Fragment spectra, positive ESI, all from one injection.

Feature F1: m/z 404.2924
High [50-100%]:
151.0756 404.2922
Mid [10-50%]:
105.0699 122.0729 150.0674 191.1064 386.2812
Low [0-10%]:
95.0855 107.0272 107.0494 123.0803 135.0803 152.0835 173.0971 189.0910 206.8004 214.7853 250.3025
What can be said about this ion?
Mass differences fit H2O to 386.2812. Candidate ion formulas, none certain: C21H43NO4P+, score 0.32; C23H38N3O3+, score 0.14. RT 8.2 min.

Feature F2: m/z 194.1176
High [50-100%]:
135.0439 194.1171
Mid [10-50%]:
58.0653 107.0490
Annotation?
[M]+ of C11H16NO2; a weak lead is (4-carboxyphenyl)methyl-trimethylazanium, C[N+](C)(C)Cc1ccc(C(=O)O)cc1 or something close to it. Confidence 0.52. RT 8.4 min.
Peak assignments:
58.0653 = C3H8N+
107.0490 = C7H7O+
135.0439 = C8H7O2+
194.1171 = C11H16NO2+ (precursor)
Chance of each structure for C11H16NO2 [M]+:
(4-carboxyphenyl)methyl-trimethylazanium, C[N+](C)(C)Cc1ccc(C(=O)O)cc1 0.35
(3-carboxyphenyl)methyl-trimethylazanium, C[N+](C)(C)Cc1cccc(C(=O)O)c1 0.06
none of these 0.59

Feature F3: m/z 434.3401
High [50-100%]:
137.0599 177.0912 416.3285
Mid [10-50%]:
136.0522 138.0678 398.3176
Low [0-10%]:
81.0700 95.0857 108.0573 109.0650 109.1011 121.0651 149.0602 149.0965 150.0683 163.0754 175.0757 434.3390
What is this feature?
Mass differences fit H2O to 416.3285, 2 H2O to 398.3176. Candidate ion formulas, none certain: C25H44N3O3+, score 0.70. The first would be C25H43N3O3 as [M+H]+. Under C25H44N3O3+: peaks explained: 416.3285 C25H42N3O2+, 398.3176 C25H40N3O+, 177.0912 C11H13O2+, 175.0757 C11H11O2+, 163.0754 C10H11O2+, 149.0965 C10H13O+, 137.0599 C8H9O2+, 121.0651 C8H9O+, 109.1011 C8H13+, 109.0650 C7H9O+, 95.0857 C7H11+, 81.0700 C6H9+. RT 8.2 min.

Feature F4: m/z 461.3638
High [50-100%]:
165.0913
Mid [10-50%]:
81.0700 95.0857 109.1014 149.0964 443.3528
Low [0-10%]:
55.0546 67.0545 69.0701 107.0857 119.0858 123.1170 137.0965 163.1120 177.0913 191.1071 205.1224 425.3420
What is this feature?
[M+H]+ of C29H48O4; a weak lead is 13'-carboxy-alpha-tocopherol, Cc1c(C)c2c(c(C)c1O)CCC(C)(CCCC(C)CCCC(C)CCCC(C)C(=O)O)O2 or something close to it. Likely class: Prenol lipids. Confidence 0.51. RT 8.1 min.
Peak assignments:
55.0546 = C4H7+
67.0545 = C5H7+
69.0701 = C5H9+
81.0700 = C6H9+
95.0857 = C7H11+
107.0857 = C8H11+
109.1014 = C8H13+
119.0858 = C9H11+
123.1170 = C9H15+
137.0965 = C9H13O+
149.0964 = C10H13O+
163.1120 = C11H15O+
165.0913 = C10H13O2+
177.0913 = C11H13O2+
191.1071 = C12H15O2+
205.1224 = C13H17O2+
425.3420 = C29H45O2+
443.3528 = C29H47O3+
Chance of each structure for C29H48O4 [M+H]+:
13'-carboxy-alpha-tocopherol, Cc1c(C)c2c(c(C)c1O)CCC(C)(CCCC(C)CCCC(C)CCCC(C)C(=O)O)O2 0.33
none of these 0.67

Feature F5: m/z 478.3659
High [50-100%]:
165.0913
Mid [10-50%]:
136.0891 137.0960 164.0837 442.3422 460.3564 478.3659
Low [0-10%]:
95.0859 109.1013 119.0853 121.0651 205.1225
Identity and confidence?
Mass differences fit H2O to 460.3564, 2 H2O to 442.3422. Candidate ion formulas, none certain: C32H48NO2+, score 0.67; C25H53NO5P+, score 0.24. Under C32H48NO2+: fragment formulas: 460.3564 C32H46NO+, 442.3422 C32H44N+, 205.1225 C13H17O2+, 165.0913 C10H13O2+, 137.0960 C9H13O+, 121.0651 C8H9O+, 109.1013 C8H13+. RT 8.2 min.

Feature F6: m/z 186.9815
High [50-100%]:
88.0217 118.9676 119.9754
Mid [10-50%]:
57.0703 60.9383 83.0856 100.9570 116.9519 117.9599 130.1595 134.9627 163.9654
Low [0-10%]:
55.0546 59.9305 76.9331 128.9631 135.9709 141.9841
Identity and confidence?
Reads as inorganic or metal-containing ion. Confidence 0.80. RT 8.2 min.

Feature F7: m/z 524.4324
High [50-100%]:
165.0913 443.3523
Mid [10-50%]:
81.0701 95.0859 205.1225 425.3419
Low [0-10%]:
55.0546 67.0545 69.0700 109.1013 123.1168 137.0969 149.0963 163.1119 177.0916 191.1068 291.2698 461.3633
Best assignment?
Likely formula C31H54O5 ([M+NH4]+, ion C31H58NO5+). Likely class: Prenol lipids. Confidence 0.88. RT 8.1 min.
Peak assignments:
67.0545 = C5H7+
69.0700 = C5H9+
81.0701 = C6H9+
95.0859 = C7H11+
109.1013 = C8H13+
123.1168 = C9H15+
137.0969 = C9H13O+
149.0963 = C10H13O+
163.1119 = C11H15O+
165.0913 = C10H13O2+
177.0916 = C11H13O2+
191.1068 = C12H15O2+
205.1225 = C13H17O2+
425.3419 = C29H45O2+
443.3523 = C29H47O3+
461.3633 = C29H49O4+

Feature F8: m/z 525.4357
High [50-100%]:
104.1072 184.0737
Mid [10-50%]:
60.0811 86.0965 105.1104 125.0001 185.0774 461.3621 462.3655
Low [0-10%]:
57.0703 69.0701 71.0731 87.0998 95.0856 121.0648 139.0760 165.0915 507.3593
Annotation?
Low-mass fragments fit 104.1072 C5H14NO+, 86.0965 C5H12N+, 60.0811 C3H10N+. RT 8.3 min.

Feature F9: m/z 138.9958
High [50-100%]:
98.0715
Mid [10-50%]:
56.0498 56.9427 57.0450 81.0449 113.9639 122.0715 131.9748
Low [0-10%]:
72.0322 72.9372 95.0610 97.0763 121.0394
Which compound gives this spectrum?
Reads as inorganic or metal-containing ion. A better scan would help confirm this. Confidence 0.74. RT 8.4 min.

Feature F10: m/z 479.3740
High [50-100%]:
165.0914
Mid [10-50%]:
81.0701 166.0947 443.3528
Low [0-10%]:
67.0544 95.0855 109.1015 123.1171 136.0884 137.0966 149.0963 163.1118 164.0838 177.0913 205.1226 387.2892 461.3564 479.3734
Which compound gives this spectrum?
Likely formula C29H50O5 ([M+H]+, ion C29H51O5+). Likely class: Prenol lipids. A better scan would help confirm this. Confidence 0.89. RT 8.2 min.
Peak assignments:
67.0544 = C5H7+
81.0701 = C6H9+
95.0855 = C7H11+
109.1015 = C8H13+
137.0966 = C9H13O+
149.0963 = C10H13O+
163.1118 = C11H15O+
165.0914 = C10H13O2+
177.0913 = C11H13O2+
205.1226 = C13H17O2+
443.3528 = C29H47O3+
479.3734 = C29H51O5+ (precursor)
Chance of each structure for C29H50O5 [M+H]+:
Cc1c(C)c2c(c(C)c1O)CCC(C)(CCCC(C)CCCC(C)(O)CCC(O)C(C)(C)O)O2 0.25
CCC(O)C(O)CCC(C)(O)CCCC(C)CCCC1(C)CCc2c(C)c(O)c(C)c(C)c2O1 0.05
Cc1c(C)c2c(c(C)c1O)CCC(C)(CCCC(CO)CCCC(CO)CCCC(C)CO)O2 0.04
none of these 0.66

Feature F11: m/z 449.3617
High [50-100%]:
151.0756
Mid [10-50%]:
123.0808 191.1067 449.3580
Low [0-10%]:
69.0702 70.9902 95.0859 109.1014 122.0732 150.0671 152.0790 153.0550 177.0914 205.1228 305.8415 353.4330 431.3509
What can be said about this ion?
Likely formula C28H48O4 ([M+H]+, ion C28H49O4+). Likely class: Prenol lipids. A better scan would help confirm this. Confidence 0.89. RT 8.4 min.
Peak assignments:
69.0702 = C5H9+
95.0859 = C7H11+
123.0808 = C8H11O+
151.0756 = C9H11O2+
153.0550 = C8H9O3+
177.0914 = C11H13O2+
191.1067 = C12H15O2+
205.1228 = C13H17O2+
431.3509 = C28H47O3+
449.3580 = C28H49O4+ (precursor)

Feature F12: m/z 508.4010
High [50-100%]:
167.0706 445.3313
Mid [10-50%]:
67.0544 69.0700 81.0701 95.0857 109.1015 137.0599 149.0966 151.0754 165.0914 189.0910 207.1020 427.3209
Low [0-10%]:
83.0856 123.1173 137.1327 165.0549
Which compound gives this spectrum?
Likely formula C30H50O5 ([M+NH4]+, ion C30H54NO5+). A better scan would help confirm this. Confidence 0.77. RT 8.2 min.
Peak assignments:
67.0544 = C5H7+
69.0700 = C5H9+
81.0701 = C6H9+
83.0856 = C6H11+
95.0857 = C7H11+
109.1015 = C8H13+
123.1173 = C9H15+
137.0599 = C8H9O2+
137.1327 = C10H17+
149.0966 = C10H13O+
151.0754 = C9H11O2+
165.0549 = C9H9O3+
165.0914 = C10H13O2+
167.0706 = C9H11O3+
189.0910 = C12H13O2+
207.1020 = C12H15O3+
427.3209 = C28H43O3+
445.3313 = C28H45O4+

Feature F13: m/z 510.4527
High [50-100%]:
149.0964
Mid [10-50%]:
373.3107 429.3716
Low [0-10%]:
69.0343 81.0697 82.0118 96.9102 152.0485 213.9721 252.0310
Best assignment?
Tentative composition C31H60NO4+. Confidence 0.70. RT 8.4 min.
Peak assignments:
69.0343 = C4H5O+
149.0964 = C10H13O+
429.3716 = C29H49O2+

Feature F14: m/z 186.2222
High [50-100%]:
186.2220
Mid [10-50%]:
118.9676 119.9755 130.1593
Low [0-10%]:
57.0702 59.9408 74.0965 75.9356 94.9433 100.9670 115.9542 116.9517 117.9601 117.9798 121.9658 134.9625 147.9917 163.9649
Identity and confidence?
Ion formula C12H28N+; adduct and structure open. RT 8.2 min.

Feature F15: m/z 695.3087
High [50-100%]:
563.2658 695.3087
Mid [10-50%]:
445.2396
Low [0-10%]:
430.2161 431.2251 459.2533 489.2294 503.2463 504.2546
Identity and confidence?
Tentative composition C39H43N4O8+. A better scan would help confirm this. Confidence 0.60. RT 8.1 min.
Peak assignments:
563.2658 = C34H35N4O4+
695.3087 = C39H43N4O8+ (precursor)
Chance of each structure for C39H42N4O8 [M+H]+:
C=Cc1c(C)c2cc3[nH]c(cc4nc(cc5nc(cc1[nH]2)C(C)=C5CCC(=O)OC1OC(CO)C(O)C1O)C(CCC(=O)O)=C4C)c(C)c3C=C 0.17
none of these 0.83

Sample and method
Organism: Mus musculus
Mass spectrometer: Q Exactive
Study: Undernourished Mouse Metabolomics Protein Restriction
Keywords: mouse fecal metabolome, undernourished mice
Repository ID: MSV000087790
